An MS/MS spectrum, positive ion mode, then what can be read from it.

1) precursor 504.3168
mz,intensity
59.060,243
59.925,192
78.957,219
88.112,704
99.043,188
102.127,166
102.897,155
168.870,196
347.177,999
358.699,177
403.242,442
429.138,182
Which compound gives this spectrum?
Fragments with one fitting formula: 102.127 C6H16N+, 88.112 C5H14N+, 59.060 C2H7N2+. No confident formula. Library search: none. The spectrum may be mixed. It comes off at 6.1 min. CE 30.

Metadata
Organism: Caenorhabditis elegans
Mass spectrometer: Thermo Orbitrap ID-X Tribrid
Medium: NGM plates with OP50, 51 mM NaCl
Genotype: osm-8(dr170) mutant
Material: whole worms (day 1 adults)
Method: positive mode lipidomics, C18
Time: day 1 adult
Sample: sample source: C.Elegans tissue
Study: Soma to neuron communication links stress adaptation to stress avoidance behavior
